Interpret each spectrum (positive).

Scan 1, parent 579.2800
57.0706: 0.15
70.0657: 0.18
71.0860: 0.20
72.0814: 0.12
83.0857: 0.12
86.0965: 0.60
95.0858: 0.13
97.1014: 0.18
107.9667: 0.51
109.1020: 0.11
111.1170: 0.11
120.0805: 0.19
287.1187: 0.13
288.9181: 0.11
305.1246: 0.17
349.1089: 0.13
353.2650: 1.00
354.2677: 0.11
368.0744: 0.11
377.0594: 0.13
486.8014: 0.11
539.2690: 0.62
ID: Fragments with one fitting formula: 120.0805 C8H10N+, 111.1170 C8H15+, 97.1014 C7H13+, 95.0858 C7H11+, 86.0965 C5H12N+, 83.0857 C6H11+, 72.0814 C4H10N+, 71.0860 C5H11+, 70.0657 C4H8N+. No confident formula. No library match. Retention 13.4 min.

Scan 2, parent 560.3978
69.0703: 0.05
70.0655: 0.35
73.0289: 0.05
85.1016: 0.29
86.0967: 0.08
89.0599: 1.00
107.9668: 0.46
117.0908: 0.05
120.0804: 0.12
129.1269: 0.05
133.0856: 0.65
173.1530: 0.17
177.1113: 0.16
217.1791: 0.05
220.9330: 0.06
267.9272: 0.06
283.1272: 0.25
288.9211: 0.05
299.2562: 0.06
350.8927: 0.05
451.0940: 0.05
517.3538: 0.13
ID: Fragments with one fitting formula: 120.0804 C8H10N+, 117.0908 C6H13O2+, 89.0599 C4H9O2+, 86.0967 C5H12N+, 85.1016 C6H13+, 73.0289 C3H5O2+, 70.0655 C4H8N+, 69.0703 C5H9+. No confident formula. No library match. Retention 13.7 min.

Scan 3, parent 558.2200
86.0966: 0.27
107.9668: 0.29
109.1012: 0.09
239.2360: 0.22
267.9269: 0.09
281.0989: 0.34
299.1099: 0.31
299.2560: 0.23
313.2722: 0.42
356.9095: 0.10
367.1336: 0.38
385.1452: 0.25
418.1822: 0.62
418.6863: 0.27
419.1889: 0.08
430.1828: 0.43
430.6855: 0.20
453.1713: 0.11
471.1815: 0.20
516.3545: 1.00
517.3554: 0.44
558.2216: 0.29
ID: Fragments with one fitting formula: 109.1012 C8H13+, 86.0966 C5H12N+. No confident formula. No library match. Retention 13.6 min.

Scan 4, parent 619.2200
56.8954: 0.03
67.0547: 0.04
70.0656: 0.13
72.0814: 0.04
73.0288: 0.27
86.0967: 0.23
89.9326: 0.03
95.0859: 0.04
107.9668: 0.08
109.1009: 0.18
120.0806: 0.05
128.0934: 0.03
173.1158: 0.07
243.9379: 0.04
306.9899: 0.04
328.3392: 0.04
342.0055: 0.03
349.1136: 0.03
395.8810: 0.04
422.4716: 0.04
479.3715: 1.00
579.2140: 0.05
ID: Fragments with one fitting formula: 109.1009 C8H13+, 86.0967 C5H12N+, 73.0288 C3H5O2+, 70.0656 C4H8N+. No confident formula. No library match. Retention 13.5 min.

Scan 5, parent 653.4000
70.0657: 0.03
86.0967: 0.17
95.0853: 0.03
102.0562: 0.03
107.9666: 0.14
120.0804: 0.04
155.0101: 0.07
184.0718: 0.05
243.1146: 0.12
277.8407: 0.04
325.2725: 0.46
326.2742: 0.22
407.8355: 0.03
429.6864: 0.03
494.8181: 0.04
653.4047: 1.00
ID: Fragments with one fitting formula: 120.0804 C8H10N+, 95.0853 C7H11+, 86.0967 C5H12N+, 70.0657 C4H8N+. No confident formula. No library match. Retention 13.6 min.

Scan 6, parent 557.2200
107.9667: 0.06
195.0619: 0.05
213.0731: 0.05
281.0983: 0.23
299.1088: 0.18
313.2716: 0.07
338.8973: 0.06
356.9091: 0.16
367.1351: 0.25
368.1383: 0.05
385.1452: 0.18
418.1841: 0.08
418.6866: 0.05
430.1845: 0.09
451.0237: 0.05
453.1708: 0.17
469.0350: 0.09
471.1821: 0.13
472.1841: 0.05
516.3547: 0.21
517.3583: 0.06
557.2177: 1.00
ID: No confident formula. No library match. Retention 13.5 min.

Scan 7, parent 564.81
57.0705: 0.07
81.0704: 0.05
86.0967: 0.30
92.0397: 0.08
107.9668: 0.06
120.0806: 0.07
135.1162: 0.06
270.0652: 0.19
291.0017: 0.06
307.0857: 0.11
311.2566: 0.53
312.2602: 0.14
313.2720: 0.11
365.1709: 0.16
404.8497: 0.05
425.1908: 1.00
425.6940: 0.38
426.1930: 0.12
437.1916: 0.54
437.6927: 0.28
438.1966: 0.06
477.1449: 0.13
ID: Fragments with one fitting formula: 135.1162 C10H15+, 120.0806 C8H10N+, 86.0967 C5H12N+, 81.0704 C6H9+, 57.0705 C4H9+. No confident formula. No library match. Retention 13.3 min.

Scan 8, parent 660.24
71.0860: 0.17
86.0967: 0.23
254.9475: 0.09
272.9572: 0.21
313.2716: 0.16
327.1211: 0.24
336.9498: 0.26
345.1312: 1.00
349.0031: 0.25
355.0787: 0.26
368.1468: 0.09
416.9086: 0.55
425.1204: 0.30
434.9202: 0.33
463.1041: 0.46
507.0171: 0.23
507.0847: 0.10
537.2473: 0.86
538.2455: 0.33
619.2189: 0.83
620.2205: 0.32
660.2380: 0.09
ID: Fragments with one fitting formula: 86.0967 C5H12N+, 71.0860 C5H11+. No confident formula. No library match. Retention 13.4 min.

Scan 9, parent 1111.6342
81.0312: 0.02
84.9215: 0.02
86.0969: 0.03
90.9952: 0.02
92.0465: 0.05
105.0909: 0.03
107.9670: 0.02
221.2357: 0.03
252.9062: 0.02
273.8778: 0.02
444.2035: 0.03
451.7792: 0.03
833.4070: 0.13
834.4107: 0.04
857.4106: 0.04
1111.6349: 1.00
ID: Fragments with one fitting formula: 105.0909 C5H13O2+, 86.0969 C5H12N+. No confident formula. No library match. Retention 13.7 min.

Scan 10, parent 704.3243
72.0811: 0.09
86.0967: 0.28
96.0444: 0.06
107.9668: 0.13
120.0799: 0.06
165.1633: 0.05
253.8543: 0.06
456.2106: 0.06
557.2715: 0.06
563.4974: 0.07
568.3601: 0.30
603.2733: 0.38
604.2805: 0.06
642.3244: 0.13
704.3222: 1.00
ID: Fragments with one fitting formula: 165.1633 C12H21+, 96.0444 C5H6NO+, 86.0967 C5H12N+, 72.0811 C4H10N+. No confident formula. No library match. Retention 13.3 min.

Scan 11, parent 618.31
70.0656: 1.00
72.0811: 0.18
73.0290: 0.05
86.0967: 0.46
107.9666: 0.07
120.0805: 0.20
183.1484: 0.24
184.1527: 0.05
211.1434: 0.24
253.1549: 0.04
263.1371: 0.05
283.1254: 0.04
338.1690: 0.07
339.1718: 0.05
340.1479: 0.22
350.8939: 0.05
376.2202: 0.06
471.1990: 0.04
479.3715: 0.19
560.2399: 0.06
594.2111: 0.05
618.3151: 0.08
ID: Fragments with one fitting formula: 120.0805 C8H10N+, 86.0967 C5H12N+, 72.0811 C4H10N+, 70.0656 C4H8N+. No confident formula. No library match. Retention 12.7 min.

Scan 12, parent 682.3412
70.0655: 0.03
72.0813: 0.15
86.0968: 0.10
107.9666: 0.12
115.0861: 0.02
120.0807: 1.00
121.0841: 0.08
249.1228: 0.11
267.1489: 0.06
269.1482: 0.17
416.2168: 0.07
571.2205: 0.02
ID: Fragments with one fitting formula: 120.0807 C8H10N+, 86.0968 C5H12N+, 72.0813 C4H10N+. No confident formula. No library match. Retention 13.3 min.

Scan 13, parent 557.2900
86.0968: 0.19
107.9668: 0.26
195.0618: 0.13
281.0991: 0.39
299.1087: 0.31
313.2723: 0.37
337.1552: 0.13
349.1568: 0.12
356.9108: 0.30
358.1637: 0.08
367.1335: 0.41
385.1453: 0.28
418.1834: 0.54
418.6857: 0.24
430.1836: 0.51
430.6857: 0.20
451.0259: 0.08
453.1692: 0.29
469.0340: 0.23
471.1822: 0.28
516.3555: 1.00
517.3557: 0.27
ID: Fragments with one fitting formula: 86.0968 C5H12N+. No confident formula. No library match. Retention 13.6 min.

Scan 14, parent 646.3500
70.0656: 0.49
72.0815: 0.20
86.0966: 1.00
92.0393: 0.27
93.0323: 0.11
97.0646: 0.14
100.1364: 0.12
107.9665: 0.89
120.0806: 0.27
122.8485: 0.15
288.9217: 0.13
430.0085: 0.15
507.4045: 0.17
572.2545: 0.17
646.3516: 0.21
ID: Fragments with one fitting formula: 120.0806 C8H10N+, 97.0646 C6H9O+, 86.0966 C5H12N+, 72.0815 C4H10N+, 70.0656 C4H8N+. No confident formula. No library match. Retention 12.9 min.

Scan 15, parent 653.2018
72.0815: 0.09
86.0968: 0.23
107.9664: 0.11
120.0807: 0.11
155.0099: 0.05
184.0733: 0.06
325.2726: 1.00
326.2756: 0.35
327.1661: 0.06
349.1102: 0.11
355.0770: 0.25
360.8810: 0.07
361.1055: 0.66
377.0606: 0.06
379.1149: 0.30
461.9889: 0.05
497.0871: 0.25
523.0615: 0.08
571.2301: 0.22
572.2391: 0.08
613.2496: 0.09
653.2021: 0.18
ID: Fragments with one fitting formula: 120.0807 C8H10N+, 86.0968 C5H12N+, 72.0815 C4H10N+. No confident formula. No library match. Retention 13.5 min.

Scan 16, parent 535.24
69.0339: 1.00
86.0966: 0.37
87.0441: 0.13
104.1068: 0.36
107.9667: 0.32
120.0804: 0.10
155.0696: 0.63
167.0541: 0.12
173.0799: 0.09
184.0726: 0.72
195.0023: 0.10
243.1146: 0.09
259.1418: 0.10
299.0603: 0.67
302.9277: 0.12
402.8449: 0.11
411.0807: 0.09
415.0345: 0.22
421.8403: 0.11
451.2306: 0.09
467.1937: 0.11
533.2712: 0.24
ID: Fragments with one fitting formula: 120.0804 C8H10N+, 104.1068 C5H14NO+, 87.0441 C4H7O2+, 86.0966 C5H12N+, 69.0339 C4H5O+. No confident formula. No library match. Retention 13.6 min.

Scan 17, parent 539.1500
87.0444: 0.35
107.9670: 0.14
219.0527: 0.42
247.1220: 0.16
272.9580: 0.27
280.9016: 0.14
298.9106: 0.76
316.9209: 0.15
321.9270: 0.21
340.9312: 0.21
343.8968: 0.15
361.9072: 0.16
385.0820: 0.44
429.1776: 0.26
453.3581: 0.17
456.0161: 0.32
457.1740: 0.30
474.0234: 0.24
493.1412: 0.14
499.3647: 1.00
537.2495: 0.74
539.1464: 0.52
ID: Fragments with one fitting formula: 87.0444 C4H7O2+. No confident formula. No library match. Retention 13.4 min.

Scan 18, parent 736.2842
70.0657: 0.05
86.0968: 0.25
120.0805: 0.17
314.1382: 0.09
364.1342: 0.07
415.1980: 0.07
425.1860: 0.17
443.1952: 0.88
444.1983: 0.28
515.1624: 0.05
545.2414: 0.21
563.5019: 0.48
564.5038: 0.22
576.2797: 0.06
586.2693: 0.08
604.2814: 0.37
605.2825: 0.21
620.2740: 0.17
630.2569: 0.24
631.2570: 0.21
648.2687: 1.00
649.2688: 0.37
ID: Fragments with one fitting formula: 120.0805 C8H10N+, 86.0968 C5H12N+. No confident formula. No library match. Retention 13.0 min.

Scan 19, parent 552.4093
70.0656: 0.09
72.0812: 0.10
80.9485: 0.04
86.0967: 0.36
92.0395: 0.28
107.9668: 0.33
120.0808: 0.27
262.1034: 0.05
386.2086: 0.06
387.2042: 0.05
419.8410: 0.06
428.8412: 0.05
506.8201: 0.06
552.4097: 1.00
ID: Fragments with one fitting formula: 120.0808 C8H10N+, 86.0967 C5H12N+, 72.0812 C4H10N+, 70.0656 C4H8N+. No confident formula. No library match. Retention 13.0 min.

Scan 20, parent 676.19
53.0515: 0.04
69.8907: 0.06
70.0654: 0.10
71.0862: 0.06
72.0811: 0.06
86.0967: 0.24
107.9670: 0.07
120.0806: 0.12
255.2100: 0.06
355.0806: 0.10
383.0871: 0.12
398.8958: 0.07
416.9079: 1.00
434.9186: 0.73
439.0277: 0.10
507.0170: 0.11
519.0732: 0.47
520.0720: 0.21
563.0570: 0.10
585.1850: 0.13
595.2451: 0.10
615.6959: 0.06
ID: Fragments with one fitting formula: 120.0806 C8H10N+, 86.0967 C5H12N+, 72.0811 C4H10N+, 71.0862 C5H11+, 70.0654 C4H8N+. No confident formula. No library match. Retention 13.5 min.

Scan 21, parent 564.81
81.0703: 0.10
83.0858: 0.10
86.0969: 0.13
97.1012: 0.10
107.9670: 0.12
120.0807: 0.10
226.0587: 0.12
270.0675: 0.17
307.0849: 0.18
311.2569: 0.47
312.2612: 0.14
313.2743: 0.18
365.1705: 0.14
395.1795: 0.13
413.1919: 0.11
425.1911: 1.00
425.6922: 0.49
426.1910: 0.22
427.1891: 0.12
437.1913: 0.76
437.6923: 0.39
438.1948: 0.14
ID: Fragments with one fitting formula: 120.0807 C8H10N+, 97.1012 C7H13+, 86.0969 C5H12N+, 83.0858 C6H11+, 81.0703 C6H9+. No confident formula. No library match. Retention 13.7 min.

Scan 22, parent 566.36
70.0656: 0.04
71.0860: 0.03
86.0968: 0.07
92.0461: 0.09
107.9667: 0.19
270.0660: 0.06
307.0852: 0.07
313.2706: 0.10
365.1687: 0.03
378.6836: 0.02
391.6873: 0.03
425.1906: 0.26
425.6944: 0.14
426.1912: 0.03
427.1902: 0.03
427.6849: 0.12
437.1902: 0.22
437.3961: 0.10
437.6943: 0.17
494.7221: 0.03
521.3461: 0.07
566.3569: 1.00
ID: Fragments with one fitting formula: 86.0968 C5H12N+, 71.0860 C5H11+, 70.0656 C4H8N+. No confident formula. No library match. Retention 13.7 min.

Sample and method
Species: Nostoc punctiforme
Acquired on: Q Exactive
Preparation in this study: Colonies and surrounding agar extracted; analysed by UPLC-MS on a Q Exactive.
Strain: ATCC 29133 (PCC 73102)
Genotype: pks2 knockout
Extract: agar surrounding colonies
Dataset: Nostoc punctiforme ATCC 29133
